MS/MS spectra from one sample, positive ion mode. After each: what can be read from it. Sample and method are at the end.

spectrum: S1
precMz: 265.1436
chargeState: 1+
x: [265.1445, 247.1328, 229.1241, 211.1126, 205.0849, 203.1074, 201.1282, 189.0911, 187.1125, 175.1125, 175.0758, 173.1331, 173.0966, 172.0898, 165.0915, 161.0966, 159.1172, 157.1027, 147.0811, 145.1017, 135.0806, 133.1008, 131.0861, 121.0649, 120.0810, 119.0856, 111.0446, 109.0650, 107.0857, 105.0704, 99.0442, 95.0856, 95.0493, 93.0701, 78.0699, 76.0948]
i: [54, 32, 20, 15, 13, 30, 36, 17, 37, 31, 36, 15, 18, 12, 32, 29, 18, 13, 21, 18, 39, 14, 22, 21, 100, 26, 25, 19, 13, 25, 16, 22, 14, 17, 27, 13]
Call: Neutral losses: H2O to 247.1328, 3 H2O to 211.1126, CH2O2 + H2O to 201.1282, C6H10O4 to 119.0856. Fragments with one fitting formula: 173.1331 C13H17+, 165.0915 C10H13O2+, 159.1172 C12H15+, 145.1017 C11H13+, 135.0806 C9H11O+, 131.0861 C10H11+, 121.0649 C8H9O+, 120.0810 C8H10N+, 119.0856 C9H11+, 111.0446 C6H7O2+, 109.0650 C7H9O+, 107.0857 C8H11+, 105.0704 C8H9+, 99.0442 C5H7O2+, 95.0856 C7H11+, 95.0493 C6H7O+, 93.0701 C7H9+. RT = 1.2 min

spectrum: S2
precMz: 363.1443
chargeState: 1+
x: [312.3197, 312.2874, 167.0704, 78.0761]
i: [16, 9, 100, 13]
ion: [null, null, "C9H11O3+ (C10H12O4 lost)", null]
Call: Tentative composition C19H23O7+. RT = 1.2 min

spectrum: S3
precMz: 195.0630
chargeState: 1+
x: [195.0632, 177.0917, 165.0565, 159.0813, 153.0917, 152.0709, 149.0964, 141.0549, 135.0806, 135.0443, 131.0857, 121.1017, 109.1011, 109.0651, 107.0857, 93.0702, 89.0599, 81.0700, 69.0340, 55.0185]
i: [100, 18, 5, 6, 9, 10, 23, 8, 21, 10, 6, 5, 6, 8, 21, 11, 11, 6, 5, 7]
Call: Tentative composition C8H12NaO4+. RT = 1.3 min

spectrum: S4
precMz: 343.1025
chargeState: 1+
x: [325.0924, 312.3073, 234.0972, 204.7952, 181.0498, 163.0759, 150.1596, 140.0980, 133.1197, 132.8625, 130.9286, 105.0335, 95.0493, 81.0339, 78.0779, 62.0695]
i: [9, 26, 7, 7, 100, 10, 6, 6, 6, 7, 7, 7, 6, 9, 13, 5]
ion: ["C15H17O8+ (H2O lost)", null, null, null, "C9H9O4+ (C6H10O5 lost)", "C10H11O2+ (C5H8O7 lost)", null, null, null, null, null, "C7H5O+", "C6H7O+", "C5H5O+", null, null]
Call: Tentative composition C15H19O9+. This scan alone may not settle the call. RT = 1.3 min

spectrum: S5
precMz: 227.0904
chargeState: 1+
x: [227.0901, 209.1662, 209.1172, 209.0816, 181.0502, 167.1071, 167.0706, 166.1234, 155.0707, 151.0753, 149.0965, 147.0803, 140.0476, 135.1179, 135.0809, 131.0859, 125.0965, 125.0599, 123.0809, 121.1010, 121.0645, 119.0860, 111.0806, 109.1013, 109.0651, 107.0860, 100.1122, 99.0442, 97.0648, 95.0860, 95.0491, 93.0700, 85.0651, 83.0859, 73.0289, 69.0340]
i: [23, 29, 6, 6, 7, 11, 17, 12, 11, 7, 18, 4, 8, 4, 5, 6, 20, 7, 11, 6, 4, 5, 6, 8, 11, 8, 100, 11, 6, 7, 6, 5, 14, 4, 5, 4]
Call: Fragments with one fitting formula: 167.1071 C10H15O2+, 167.0706 C9H11O3+, 155.0707 C8H11O3+, 149.0965 C10H13O+, 135.0809 C9H11O+, 125.0965 C8H13O+, 125.0599 C7H9O2+, 123.0809 C8H11O+, 121.1010 C9H13+, 119.0860 C9H11+, 111.0806 C7H11O+, 109.1013 C8H13+, 109.0651 C7H9O+, 107.0860 C8H11+, 99.0442 C5H7O2+, 97.0648 C6H9O+, 95.0860 C7H11+, 95.0491 C6H7O+, 85.0651 C5H9O+. RT = 1.3 min

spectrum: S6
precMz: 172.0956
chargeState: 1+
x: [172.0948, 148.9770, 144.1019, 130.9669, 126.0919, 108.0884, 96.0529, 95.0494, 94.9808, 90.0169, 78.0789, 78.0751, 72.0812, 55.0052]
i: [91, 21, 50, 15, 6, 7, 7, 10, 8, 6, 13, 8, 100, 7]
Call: Neutral losses: CO to 144.1019. Fragments with one fitting formula: 144.1019 C7H14NO2+, 126.0919 C7H12NO+, 95.0494 C6H7O+, 72.0812 C4H10N+. RT = 1.3 min

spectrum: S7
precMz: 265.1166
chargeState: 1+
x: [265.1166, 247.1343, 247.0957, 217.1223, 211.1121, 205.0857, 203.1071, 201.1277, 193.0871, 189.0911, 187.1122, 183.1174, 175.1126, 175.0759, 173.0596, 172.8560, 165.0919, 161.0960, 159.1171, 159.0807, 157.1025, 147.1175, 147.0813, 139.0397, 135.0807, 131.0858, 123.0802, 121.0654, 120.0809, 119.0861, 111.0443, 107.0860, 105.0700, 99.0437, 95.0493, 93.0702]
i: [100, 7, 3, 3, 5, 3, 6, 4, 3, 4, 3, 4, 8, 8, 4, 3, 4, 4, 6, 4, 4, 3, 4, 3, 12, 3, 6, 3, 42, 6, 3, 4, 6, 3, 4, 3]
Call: Fragments with one fitting formula: 161.0960 C11H13O+, 139.0397 C7H7O3+, 135.0807 C9H11O+, 131.0858 C10H11+, 123.0802 C8H11O+, 121.0654 C8H9O+, 120.0809 C8H10N+, 111.0443 C6H7O2+, 107.0860 C8H11+, 105.0700 C8H9+, 99.0437 C5H7O2+, 95.0493 C6H7O+, 93.0702 C7H9+. RT = 1.4 min

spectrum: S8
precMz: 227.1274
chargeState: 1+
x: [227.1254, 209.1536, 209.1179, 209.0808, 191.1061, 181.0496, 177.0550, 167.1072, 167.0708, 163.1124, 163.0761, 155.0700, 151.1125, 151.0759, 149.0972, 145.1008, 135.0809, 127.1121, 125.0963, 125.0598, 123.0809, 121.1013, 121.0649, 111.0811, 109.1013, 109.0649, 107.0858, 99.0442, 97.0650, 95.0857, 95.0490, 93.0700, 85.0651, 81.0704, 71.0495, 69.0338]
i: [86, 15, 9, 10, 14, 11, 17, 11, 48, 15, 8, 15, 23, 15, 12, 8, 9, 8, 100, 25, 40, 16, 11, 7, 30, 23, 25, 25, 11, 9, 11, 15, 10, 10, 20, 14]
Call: Ranked ion formulas (unconfirmed): C12H19O4+ (score 0.80, explains 80%). Top candidate: [M+H]+ of C12H18O4. Assuming C12H19O4+: peaks explained: 209.1179 C12H17O3+, 191.1061 C12H15O2+, 167.1072 C10H15O2+, 167.0708 C9H11O3+, 163.1124 C11H15O+, 163.0761 C10H11O2+, 155.0700 C8H11O3+, 151.1125 C10H15O+, 151.0759 C9H11O2+, 149.0972 C10H13O+, 145.1008 C11H13+, 135.0809 C9H11O+, 127.1121 C8H15O+, 125.0963 C8H13O+, 125.0598 C7H9O2+, 123.0809 C8H11O+, 121.1013 C9H13+, 121.0649 C8H9O+, 111.0811 C7H11O+, 109.1013 C8H13+, 109.0649 C7H9O+, 107.0858 C8H11+, 99.0442 C5H7O2+, 97.0650 C6H9O+, 95.0857 C7H11+, 95.0490 C6H7O+, 93.0700 C7H9+, 85.0651 C5H9O+, 81.0704 C6H9+, 71.0495 C4H7O+, 69.0338 C4H5O+. Neutral losses: 2 H2O to 191.1061, C2H4O2 to 167.1072, CH2O2 + H2O to 163.1124, C6H10O4 to 81.0704. RT = 1.5 min

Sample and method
Organism: Homo sapiens
Instrument: Q Exactive
Study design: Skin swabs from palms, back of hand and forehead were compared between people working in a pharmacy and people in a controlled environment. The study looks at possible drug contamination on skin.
This injection: material: skin swab
Study: Pharm vs Control Skin study
MassIVE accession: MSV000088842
